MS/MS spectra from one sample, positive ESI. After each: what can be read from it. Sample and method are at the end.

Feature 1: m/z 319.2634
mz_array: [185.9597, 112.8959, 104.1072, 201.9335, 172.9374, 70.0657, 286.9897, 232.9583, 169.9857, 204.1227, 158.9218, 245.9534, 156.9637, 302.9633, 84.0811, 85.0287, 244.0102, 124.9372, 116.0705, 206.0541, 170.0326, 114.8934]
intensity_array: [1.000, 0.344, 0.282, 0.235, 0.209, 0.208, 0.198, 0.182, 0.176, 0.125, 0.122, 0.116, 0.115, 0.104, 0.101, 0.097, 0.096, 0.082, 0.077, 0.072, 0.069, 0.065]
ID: Low-mass fragments fit 116.0705 C5H10NO2+, 104.1072 C5H14NO+, 85.0287 C4H5O2+, 84.0811 C5H10N+, 70.0657 C4H8N+. Possible markers: 104.1072 (choline), 70.0657 (proline immonium). Elutes at 0.2 min.

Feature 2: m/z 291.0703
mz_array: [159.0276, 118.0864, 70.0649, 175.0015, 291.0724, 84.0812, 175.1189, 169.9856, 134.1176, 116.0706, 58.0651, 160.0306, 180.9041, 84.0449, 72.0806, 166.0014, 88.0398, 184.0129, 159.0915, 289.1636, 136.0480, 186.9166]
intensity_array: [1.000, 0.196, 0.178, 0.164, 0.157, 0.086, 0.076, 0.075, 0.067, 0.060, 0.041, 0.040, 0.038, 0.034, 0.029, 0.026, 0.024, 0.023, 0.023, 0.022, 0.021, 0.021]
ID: Tentatively Inosine, O=c1nc[nH]c2c1ncn2C1OC(CO)C(O)C1O (C10H12N4O5, [M+Na]+). Elutes at 0.3 min.
Annotated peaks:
291.0724 C10H12N4NaO5+ precursor
175.0015 C7H4NaO4+ loss of C3H8N4O
159.0276 C5H4N4NaO+ loss of C5H8O4
116.0706 C5H10NO2+ loss of C5H2N3NaO3
84.0812 C5H10N+
70.0649 C4H8N+
58.0651 C3H8N+
Chance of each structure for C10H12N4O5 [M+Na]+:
Inosine, O=c1nc[nH]c2c1ncn2C1OC(CO)C(O)C1O, p=0.68
Allopurinol riboside, OCC1OC(n2ncc3c(O)ncnc32)C(O)C1O, p=0.04
something else, p=0.28

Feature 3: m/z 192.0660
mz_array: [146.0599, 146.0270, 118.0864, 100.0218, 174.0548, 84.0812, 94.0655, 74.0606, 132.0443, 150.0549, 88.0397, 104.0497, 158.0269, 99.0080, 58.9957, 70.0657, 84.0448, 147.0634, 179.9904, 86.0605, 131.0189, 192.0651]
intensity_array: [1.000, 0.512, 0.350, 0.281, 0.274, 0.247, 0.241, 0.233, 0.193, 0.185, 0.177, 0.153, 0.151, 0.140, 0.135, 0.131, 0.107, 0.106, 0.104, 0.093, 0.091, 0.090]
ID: C10H10NO3+; most likely C10H9NO3 as [M+H]+. No structure assigned. Elutes at 0.4 min.
Annotated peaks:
192.0651 C10H10NO3+ precursor
174.0548 C10H8NO2+ loss of H2O
150.0549 C8H8NO2+ loss of C2H2O
146.0599 C9H8NO+ loss of CH2O2
132.0443 C8H6NO+ loss of C2H4O2
104.0497 C7H6N+ loss of C3H4O3
99.0080 C4H3O3+ loss of C6H7N
94.0655 C6H8N+ loss of C4H2O3
88.0397 C3H6NO2+ loss of C7H4O
84.0448 C4H6NO+ loss of C6H4O2
Chance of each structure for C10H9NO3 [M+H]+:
(2-oxo-2,3-dihydro-1H-indol-3-yl)acetic acid, O=C(O)CC1C(O)=Nc2ccccc21, p=0.07
5-hydroxyindole-3-acetic acid, O=C(O)Cc1c[nH]c2ccc(O)cc12, p=0.03
something else, p=0.90

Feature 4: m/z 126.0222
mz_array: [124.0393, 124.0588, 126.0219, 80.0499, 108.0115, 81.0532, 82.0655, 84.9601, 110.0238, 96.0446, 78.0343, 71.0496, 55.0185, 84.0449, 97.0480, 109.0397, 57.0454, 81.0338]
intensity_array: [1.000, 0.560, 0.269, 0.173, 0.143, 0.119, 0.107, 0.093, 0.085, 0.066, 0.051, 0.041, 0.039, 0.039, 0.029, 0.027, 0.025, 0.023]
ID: Composition C2H8NO3S+; not identified further. Some main peaks are unassigned, so the spectrum may be mixed. Elutes at 0.4 min.

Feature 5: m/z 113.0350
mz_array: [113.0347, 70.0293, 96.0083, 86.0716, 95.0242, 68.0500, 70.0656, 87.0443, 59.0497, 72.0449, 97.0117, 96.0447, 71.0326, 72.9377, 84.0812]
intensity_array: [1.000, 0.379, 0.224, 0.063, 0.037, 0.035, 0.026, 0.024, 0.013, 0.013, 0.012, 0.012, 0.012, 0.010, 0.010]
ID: [M+H]+ of C4H4N2O2, probably Uracil, O=c1cc[nH]c(=O)[nH]1. Class: Diazines. Elutes at 0.5 min.
Annotated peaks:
113.0347 C4H5N2O2+ precursor
96.0083 C4H2NO2+ loss of NH3
95.0242 C4H3N2O+ loss of H2O
70.0293 C3H4NO+ loss of HNCO
Chance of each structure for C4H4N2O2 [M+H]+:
Uracil, O=c1cc[nH]c(=O)[nH]1, p=0.83
something else, p=0.17

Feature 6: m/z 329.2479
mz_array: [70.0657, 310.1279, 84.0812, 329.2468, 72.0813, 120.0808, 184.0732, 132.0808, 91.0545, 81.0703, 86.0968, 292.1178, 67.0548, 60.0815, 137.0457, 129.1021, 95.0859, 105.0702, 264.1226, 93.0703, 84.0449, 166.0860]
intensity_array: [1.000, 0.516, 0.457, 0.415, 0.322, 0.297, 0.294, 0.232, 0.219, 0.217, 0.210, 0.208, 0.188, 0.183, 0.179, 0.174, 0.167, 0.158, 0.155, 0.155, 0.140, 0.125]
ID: Low-mass fragments fit 120.0808 C8H10N+, 105.0702 C8H9+, 95.0859 C7H11+, 93.0703 C7H9+, 91.0545 C7H7+, 86.0968 C5H12N+, 84.0812 C5H10N+, 84.0449 C4H6NO+, 81.0703 C6H9+, 72.0813 C4H10N+, 70.0657 C4H8N+, 67.0548 C5H7+, 60.0815 C3H10N+. Possible markers: 120.0808 (phenylalanine immonium), 91.0545 (benzyl or tropylium), 84.0812 (lysine or pipecolate immonium). Elutes at 0.5 min.

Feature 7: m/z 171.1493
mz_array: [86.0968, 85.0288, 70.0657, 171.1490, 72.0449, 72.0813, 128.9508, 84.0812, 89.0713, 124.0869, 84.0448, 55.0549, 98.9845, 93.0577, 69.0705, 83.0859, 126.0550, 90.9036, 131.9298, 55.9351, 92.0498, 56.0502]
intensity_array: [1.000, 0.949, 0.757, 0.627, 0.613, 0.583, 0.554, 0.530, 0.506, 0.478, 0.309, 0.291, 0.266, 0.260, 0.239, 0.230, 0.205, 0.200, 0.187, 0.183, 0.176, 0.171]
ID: Best ion formula, uncertain: C9H19N2O+. Elutes at 0.5 min.
Annotated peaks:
171.1490 C9H19N2O+ precursor
93.0577 C6H7N+•
92.0498 C6H6N+ loss of C3H13NO
89.0713 C3H9N2O+ loss of C6H10
86.0968 C5H12N+ loss of C4H7NO
84.0812 C5H10N+ loss of C4H9NO
84.0448 C4H6NO+ loss of C5H13N
83.0859 C6H11+ loss of C3H8N2O
72.0813 C4H10N+ loss of C5H9NO
72.0449 C3H6NO+ loss of C6H13N
70.0657 C4H8N+ loss of C5H11NO
69.0705 C5H9+ loss of C4H10N2O
56.0502 C3H6N+ loss of C6H13NO
55.0549 C4H7+ loss of C5H12N2O

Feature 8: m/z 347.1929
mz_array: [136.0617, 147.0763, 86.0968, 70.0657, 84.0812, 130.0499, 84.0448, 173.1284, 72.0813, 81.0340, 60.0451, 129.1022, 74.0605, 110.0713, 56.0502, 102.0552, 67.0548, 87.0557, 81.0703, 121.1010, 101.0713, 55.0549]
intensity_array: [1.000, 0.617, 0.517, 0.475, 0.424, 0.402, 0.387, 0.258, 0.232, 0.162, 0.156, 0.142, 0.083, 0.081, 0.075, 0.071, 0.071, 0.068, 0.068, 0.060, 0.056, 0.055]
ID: Composition C14H27N4O6+; not identified further. Elutes at 0.5 min.
Annotated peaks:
173.1284 C8H17N2O2+ loss of C6H10N2O4
147.0763 C5H11N2O3+
130.0499 C5H8NO3+
129.1022 C6H13N2O+
121.1010 C9H13+
110.0713 C5H8N3+
102.0552 C4H8NO2+
101.0713 C4H9N2O+
87.0557 C3H7N2O+
86.0968 C5H12N+
84.0812 C5H10N+
84.0448 C4H6NO+
81.0703 C6H9+
81.0340 C5H5O+
74.0605 C3H8NO+
72.0813 C4H10N+
70.0657 C4H8N+
67.0548 C5H7+
60.0451 C2H6NO+
56.0502 C3H6N+
55.0549 C4H7+

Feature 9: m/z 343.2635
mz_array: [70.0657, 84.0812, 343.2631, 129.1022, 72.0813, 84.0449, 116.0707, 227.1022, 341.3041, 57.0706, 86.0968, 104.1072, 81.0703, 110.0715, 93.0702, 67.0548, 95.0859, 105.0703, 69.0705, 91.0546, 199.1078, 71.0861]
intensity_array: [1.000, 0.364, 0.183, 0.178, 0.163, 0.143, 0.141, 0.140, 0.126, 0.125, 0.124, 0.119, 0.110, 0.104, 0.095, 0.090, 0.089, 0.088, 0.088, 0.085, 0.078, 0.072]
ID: Low-mass fragments fit 116.0707 C5H10NO2+, 105.0703 C8H9+, 104.1072 C5H14NO+, 95.0859 C7H11+, 93.0702 C7H9+, 91.0546 C7H7+, 86.0968 C5H12N+, 84.0812 C5H10N+, 84.0449 C4H6NO+, 81.0703 C6H9+, 72.0813 C4H10N+, 71.0861 C5H11+, 70.0657 C4H8N+, 69.0705 C5H9+, 67.0548 C5H7+, 57.0706 C4H9+. Possible markers: 84.0812 (lysine or pipecolate immonium), 70.0657 (proline immonium). Elutes at 0.5 min.

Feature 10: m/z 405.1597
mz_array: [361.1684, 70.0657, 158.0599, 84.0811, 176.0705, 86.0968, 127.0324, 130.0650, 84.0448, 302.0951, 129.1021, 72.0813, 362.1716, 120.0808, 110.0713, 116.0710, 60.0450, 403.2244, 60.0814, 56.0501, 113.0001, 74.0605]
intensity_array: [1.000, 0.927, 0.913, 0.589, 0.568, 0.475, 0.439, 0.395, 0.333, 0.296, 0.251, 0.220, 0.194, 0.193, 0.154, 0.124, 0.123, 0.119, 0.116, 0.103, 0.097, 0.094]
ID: Low-mass fragments fit 130.0650 C9H8N+, 120.0808 C8H10N+, 116.0710 C5H10NO2+, 110.0713 C5H8N3+, 86.0968 C5H12N+, 84.0811 C5H10N+, 84.0448 C4H6NO+, 74.0605 C3H8NO+, 72.0813 C4H10N+, 70.0657 C4H8N+, 60.0814 C3H10N+, 60.0450 C2H6NO+, 56.0501 C3H6N+. Possible markers: 130.0650 (indole methylene), 120.0808 (phenylalanine immonium), 110.0713 (histidine immonium). Tentative formulas, best first: C19H25N4O4S+ (score 0.39, explains 93%). Elutes at 0.6 min.

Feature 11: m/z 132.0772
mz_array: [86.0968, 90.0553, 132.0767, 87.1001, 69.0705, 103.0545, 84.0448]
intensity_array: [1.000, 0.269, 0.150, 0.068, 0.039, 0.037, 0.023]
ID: Composition C4H10N3O2+; not identified further. Some main peaks are unassigned, so the spectrum may be mixed. Elutes at 0.6 min.

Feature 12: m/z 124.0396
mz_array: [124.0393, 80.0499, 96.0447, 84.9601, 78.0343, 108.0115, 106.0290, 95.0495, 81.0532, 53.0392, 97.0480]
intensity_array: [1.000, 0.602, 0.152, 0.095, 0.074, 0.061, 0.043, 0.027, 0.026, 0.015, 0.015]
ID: Tentatively nicotinic acid, O=C(O)c1cccnc1 or a related isomer (C6H5NO2, [M+H]+). Elutes at 0.6 min.
Annotated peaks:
124.0393 C6H6NO2+ precursor
106.0290 C6H4NO+ loss of H2O
96.0447 C5H6NO+ loss of CO
80.0499 C5H6N+ loss of CO2
78.0343 C5H4N+ loss of CH2O2
Chance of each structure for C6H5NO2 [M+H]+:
nicotinic acid, O=C(O)c1cccnc1, p=0.45
something else, p=0.55

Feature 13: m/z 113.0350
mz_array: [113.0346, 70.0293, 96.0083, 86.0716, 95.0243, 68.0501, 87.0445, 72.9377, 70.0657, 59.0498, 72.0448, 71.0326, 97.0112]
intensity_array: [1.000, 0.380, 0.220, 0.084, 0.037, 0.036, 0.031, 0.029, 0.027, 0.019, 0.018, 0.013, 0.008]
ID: [M+H]+ of C4H4N2O2, probably Uracil, O=c1cc[nH]c(=O)[nH]1. Elutes at 0.6 min.
Annotated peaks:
113.0346 C4H5N2O2+ precursor
96.0083 C4H2NO2+ loss of NH3
95.0243 C4H3N2O+ loss of H2O
70.0293 C3H4NO+ loss of HNCO
Chance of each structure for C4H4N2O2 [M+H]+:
Uracil, O=c1cc[nH]c(=O)[nH]1, p=0.75
something else, p=0.25

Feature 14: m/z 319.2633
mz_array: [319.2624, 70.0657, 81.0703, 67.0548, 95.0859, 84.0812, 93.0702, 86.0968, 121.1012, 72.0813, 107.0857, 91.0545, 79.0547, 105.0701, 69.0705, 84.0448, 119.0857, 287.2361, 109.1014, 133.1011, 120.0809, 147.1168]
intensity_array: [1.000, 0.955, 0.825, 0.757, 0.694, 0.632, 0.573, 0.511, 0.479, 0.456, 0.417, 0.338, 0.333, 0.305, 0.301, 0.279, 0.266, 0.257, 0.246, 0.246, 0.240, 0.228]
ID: Low-mass fragments fit 147.1168 C11H15+, 133.1011 C10H13+, 121.1012 C9H13+, 119.0857 C9H11+, 109.1014 C8H13+, 107.0857 C8H11+, 105.0701 C8H9+, 95.0859 C7H11+, 93.0702 C7H9+, 91.0545 C7H7+, 86.0968 C5H12N+, 84.0812 C5H10N+, 84.0448 C4H6NO+, 81.0703 C6H9+, 79.0547 C6H7+, 72.0813 C4H10N+, 70.0657 C4H8N+, 69.0705 C5H9+, 67.0548 C5H7+. Possible markers: 91.0545 (benzyl or tropylium), 86.0968 (leucine or isoleucine immonium), 84.0812 (lysine or pipecolate immonium). Elutes at 0.7 min.

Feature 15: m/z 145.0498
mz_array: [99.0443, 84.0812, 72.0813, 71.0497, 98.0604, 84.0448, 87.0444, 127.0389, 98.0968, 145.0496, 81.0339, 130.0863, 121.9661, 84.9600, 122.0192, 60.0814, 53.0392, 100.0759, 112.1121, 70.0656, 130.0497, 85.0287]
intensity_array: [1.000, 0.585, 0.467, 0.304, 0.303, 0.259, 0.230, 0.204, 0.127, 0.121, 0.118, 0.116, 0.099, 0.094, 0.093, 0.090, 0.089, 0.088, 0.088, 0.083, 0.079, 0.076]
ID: Mass differences fit H2O to 127.0389, CH2O2 to 99.0443, CH2O2 + H2O to 81.0339, C2H2O3 to 71.0497. Low-mass fragments fit 99.0443 C5H7O2+, 87.0444 C4H7O2+, 85.0287 C4H5O2+, 84.0448 C4H6NO+, 81.0339 C5H5O+, 71.0497 C4H7O+, 53.0392 C4H5+. Possible markers: 84.0448 (glutamate or glutamine fragment). Elutes at 0.7 min.

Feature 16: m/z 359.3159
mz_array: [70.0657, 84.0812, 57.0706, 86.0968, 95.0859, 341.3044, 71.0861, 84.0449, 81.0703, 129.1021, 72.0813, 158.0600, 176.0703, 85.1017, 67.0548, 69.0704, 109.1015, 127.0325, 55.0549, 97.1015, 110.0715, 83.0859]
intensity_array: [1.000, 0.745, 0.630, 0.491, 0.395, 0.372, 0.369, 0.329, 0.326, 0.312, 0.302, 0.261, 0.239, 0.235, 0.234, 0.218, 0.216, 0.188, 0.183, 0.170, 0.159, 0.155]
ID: Low-mass fragments fit 110.0715 C5H8N3+, 109.1015 C8H13+, 97.1015 C7H13+, 95.0859 C7H11+, 86.0968 C5H12N+, 85.1017 C6H13+, 84.0812 C5H10N+, 84.0449 C4H6NO+, 83.0859 C6H11+, 81.0703 C6H9+, 72.0813 C4H10N+, 71.0861 C5H11+, 70.0657 C4H8N+, 69.0704 C5H9+, 67.0548 C5H7+, 57.0706 C4H9+, 55.0549 C4H7+. Possible markers: 110.0715 (histidine immonium), 86.0968 (leucine or isoleucine immonium), 84.0812 (lysine or pipecolate immonium). Elutes at 0.7 min.

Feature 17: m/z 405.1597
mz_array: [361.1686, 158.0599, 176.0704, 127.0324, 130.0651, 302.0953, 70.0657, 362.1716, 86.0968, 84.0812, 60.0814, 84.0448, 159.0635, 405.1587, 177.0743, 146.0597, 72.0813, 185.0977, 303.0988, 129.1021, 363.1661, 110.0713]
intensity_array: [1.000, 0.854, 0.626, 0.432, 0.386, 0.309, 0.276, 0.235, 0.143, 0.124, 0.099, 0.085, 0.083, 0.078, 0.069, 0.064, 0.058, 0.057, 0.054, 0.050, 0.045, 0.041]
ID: Low-mass fragments fit 130.0651 C9H8N+, 86.0968 C5H12N+, 84.0812 C5H10N+, 84.0448 C4H6NO+, 72.0813 C4H10N+, 70.0657 C4H8N+, 60.0814 C3H10N+. Possible markers: 130.0651 (indole methylene), 70.0657 (proline immonium). Tentative formulas, best first: C19H25N4O4S+ (score 0.50, explains 90%). Elutes at 0.7 min.

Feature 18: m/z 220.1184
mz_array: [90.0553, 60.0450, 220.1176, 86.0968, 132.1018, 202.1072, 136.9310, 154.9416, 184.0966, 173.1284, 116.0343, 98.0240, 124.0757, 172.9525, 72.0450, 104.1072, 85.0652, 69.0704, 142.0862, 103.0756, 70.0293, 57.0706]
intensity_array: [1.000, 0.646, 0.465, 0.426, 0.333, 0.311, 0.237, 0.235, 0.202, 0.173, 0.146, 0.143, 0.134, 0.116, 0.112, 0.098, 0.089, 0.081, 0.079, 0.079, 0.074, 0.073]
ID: [M+H]+ of C9H17NO5, probably pantothenic acid, CC(C)(CO)C(O)C(=O)NCCC(=O)O. Elutes at 0.8 min.
Annotated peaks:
220.1176 C9H18NO5+ precursor
202.1072 C9H16NO4+ loss of H2O
184.0966 C9H14NO3+ loss of 2 H2O
142.0862 C7H12NO2+ loss of C2H6O3
132.1018 C6H14NO2+ loss of C3H4O3
124.0757 C7H10NO+ loss of C2H8O4
116.0343 C4H6NO3+ from *C(=O)NCCC(=O)O
104.1072 C5H14NO+ loss of C4H4O4
103.0756 C5H11O2+ from *C(O)C(C)(C)CO
98.0240 C4H4NO2+ loss of C5H14O3
90.0553 C3H8NO2+ loss of C6H10O3
86.0968 C5H12N+ loss of C4H6O5
85.0652 C5H9O+ loss of C4H9NO4
72.0450 C3H6NO+ loss of C6H12O4
70.0293 C3H4NO+ loss of C6H14O4
69.0704 C5H9+ loss of C4H9NO5
60.0450 C2H6NO+ loss of C7H12O4
57.0706 C4H9+ loss of C5H9NO5
Chance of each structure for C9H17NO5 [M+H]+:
pantothenic acid, CC(C)(CO)C(O)C(=O)NCCC(=O)O, p=0.81
something else, p=0.19

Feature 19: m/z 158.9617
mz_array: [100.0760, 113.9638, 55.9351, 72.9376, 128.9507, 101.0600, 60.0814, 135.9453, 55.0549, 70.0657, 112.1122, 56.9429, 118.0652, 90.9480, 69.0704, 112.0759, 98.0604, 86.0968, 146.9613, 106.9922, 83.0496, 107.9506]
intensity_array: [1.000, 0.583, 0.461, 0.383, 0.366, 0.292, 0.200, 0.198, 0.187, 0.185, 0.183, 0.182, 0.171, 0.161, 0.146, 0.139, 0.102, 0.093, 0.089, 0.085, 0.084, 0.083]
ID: Probably not a sample metabolite as such: iron adduct ion, FeC3H5NO3+. Elutes at 0.8 min.

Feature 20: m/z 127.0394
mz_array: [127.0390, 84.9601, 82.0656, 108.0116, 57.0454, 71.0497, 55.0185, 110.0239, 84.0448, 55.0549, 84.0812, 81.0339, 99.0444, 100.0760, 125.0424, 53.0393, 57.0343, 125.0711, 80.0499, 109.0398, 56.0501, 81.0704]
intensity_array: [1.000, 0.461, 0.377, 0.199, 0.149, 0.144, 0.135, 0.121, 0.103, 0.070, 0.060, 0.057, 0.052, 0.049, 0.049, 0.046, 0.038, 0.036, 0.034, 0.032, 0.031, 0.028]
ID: Mass differences fit CO to 99.0444, CH2O2 to 81.0339, C2H2O3 to 53.0393. Low-mass fragments fit 99.0444 C5H7O2+, 81.0339 C5H5O+, 71.0497 C4H7O+, 57.0454 C2H5N2+, 57.0343 C3H5O+, 55.0549 C4H7+, 55.0185 C3H3O+, 53.0393 C4H5+. Elutes at 0.8 min.

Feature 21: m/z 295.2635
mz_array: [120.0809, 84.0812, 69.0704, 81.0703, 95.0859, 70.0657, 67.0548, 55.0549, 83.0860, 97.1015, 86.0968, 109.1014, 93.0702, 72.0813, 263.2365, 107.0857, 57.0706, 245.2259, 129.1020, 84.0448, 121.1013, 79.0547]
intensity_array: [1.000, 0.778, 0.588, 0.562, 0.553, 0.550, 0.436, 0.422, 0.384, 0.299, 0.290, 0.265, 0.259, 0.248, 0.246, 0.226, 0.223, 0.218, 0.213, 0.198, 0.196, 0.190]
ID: Low-mass fragments fit 121.1013 C9H13+, 109.1014 C8H13+, 107.0857 C8H11+, 97.1015 C7H13+, 95.0859 C7H11+, 93.0702 C7H9+, 86.0968 C5H12N+, 84.0812 C5H10N+, 84.0448 C4H6NO+, 83.0860 C6H11+, 81.0703 C6H9+, 79.0547 C6H7+, 72.0813 C4H10N+, 70.0657 C4H8N+, 69.0704 C5H9+, 67.0548 C5H7+, 57.0706 C4H9+, 55.0549 C4H7+. Possible markers: 86.0968 (leucine or isoleucine immonium), 84.0812 (lysine or pipecolate immonium), 84.0448 (glutamate or glutamine fragment). Elutes at 0.8 min.

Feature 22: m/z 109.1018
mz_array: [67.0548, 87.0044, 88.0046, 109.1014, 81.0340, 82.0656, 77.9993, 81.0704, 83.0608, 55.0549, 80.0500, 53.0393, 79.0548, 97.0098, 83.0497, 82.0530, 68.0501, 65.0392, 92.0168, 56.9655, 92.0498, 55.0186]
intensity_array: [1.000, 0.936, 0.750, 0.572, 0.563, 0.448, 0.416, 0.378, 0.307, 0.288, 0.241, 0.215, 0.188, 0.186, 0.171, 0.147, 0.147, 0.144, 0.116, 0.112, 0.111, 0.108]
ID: Composition C8H13+; not identified further. May be an in-source fragment. Some main peaks are unassigned, so the spectrum may be mixed. Elutes at 0.8 min.

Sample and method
Sample origin: Mus musculus
Instrument: Q Exactive Plus
Preparation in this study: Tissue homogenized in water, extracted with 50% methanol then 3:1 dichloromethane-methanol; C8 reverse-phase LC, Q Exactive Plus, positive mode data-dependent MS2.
Sample metadata: health: acute Chagas disease (T. cruzi infected); treatment: vehicle; time: 10 days of treatment; material: large intestine tissue; intestine segment position: B
Project: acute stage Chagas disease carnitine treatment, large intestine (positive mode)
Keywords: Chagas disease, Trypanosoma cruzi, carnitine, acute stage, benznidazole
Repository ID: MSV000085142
